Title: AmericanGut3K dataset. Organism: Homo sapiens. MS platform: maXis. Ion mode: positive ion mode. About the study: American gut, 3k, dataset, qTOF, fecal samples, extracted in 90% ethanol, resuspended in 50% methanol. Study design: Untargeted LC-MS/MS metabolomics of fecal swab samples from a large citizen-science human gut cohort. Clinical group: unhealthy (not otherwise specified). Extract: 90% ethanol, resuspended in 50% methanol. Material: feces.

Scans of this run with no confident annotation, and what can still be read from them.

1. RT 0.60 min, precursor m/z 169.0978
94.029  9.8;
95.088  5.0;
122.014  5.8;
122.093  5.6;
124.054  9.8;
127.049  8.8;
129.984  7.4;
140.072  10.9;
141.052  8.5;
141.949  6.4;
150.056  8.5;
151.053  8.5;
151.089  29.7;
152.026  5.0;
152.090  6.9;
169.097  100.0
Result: Best ion formula, uncertain: C8H13N2O2+. This scan alone may not settle the call.

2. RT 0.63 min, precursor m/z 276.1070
95.049  10.3 "C6H7O+";
98.059  11.8;
99.044  8.3 "C5H7O2+";
112.997  12.1;
117.052  9.8;
126.053  22.4;
132.065  9.0 "C5H10NO3+";
138.054  100.0 "C7H8NO2+";
144.065  58.1 "C6H10NO3+";
152.077  8.0;
157.022  8.8;
160.112  8.0;
168.067  32.4;
169.067  10.8;
170.042  9.0;
172.112  8.3;
186.077  48.0;
196.059  9.0;
204.086  11.1 "C8H14NO5+ (loss of C3H4O2)";
217.151  8.5;
232.081  10.6 "C9H14NO6+ (loss of C2H4O)";
276.106  83.7 "C11H18NO7+ (precursor)"
Result: Best ion formula, uncertain: C11H18NO7+. Estimated probability 0.87.
Ranked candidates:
- N-Acetylmuramic Acid, CC(=O)NC1C(O)OC(CO)C(O)C1OC(C)C(=O)O as [M+H-H2O]+, p=0.30
- (5-acetamido-3,4,6-trihydroxyoxan-2-yl)methyl prop-2-enoate, C=CC(=O)OCC1OC(O)C(NC(C)=O)C(O)C1O as [M+H]+, p=0.07
- C=CC(=O)OC1OC(CO)C(O)C(O)C1NC(C)=O as [M+H]+, p=0.06
- none of these, p=0.57

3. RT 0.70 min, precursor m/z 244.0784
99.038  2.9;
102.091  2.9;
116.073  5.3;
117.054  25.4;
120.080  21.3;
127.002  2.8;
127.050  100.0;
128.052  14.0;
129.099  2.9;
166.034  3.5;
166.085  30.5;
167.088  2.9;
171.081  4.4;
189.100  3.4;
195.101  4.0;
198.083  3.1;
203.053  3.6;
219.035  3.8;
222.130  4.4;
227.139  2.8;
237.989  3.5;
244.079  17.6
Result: Low-mass fragments fit 127.050 C5H7N2O2+, 120.080 C8H10N+, 117.054 C5H9O3+. Formula: undetermined. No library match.

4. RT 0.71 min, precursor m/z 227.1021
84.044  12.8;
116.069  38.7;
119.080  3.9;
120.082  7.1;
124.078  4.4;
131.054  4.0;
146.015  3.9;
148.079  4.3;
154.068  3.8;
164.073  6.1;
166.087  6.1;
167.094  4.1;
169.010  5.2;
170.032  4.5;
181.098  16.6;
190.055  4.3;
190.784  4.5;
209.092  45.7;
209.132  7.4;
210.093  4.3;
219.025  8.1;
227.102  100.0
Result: Ion C10H15N2O4+, likely [M+H]+ of C10H14N2O4; structure open.

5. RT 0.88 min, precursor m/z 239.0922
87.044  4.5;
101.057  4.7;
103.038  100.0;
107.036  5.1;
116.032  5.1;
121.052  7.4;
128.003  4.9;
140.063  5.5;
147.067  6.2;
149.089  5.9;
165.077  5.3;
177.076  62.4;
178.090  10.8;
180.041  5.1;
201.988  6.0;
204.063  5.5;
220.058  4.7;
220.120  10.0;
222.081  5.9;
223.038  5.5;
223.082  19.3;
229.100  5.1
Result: Low-mass fragments fit 103.038 C4H7O3+. Tentative formulas, best first: C12H15O5+ 0.15. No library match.

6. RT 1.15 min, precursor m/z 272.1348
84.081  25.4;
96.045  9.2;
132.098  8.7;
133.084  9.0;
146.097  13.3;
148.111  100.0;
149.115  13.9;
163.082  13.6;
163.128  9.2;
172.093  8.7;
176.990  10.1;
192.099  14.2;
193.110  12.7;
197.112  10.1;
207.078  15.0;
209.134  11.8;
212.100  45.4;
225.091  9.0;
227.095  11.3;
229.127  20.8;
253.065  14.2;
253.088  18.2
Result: Formula: undetermined. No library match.

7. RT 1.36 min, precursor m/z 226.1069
101.060  8.6 "C5H9O2+";
120.081  5.3 "C8H10N+";
121.102  5.5 "C9H13+";
126.055  39.3 "C6H8NO2+";
127.064  4.6;
147.081  3.2;
157.992  5.0;
163.038  4.7 "C9H7O3+ (loss of C2H9NO)";
164.070  3.5 "C9H10NO2+ (loss of C2H6O2)";
165.106  5.9;
177.123  3.6;
179.127  3.6;
183.145  2.6;
184.972  3.7;
187.110  3.6;
208.099  4.7;
209.053  3.9;
209.092  2.9;
209.133  10.9;
212.052  4.5;
217.022  5.0;
226.107  100.0 "C11H16NO4+ (precursor)"
Result: Best ion formula, uncertain: C11H16NO4+. Estimated probability 0.81.

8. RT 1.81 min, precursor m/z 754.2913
116.070  9.7 "C5H10NO2+";
138.056  27.5;
144.065  23.6 "C6H10NO3+";
168.064  32.6;
186.076  34.4 "C8H12NO4+";
187.077  15.7;
229.115  10.0;
234.105  8.8;
276.108  100.0 "C11H18NO7+";
277.109  26.0;
288.041  7.9;
294.115  9.4;
414.062  11.2 "C23H12NO7+";
452.225  8.2;
479.182  60.4;
480.192  22.1 "C16H34NO15+";
485.243  12.1;
518.168  14.5;
578.175  7.9;
618.638  10.6;
734.246  12.7;
752.126  11.2
Result: Best ion formula, uncertain: C35H48NO17+. Estimated probability 0.58.
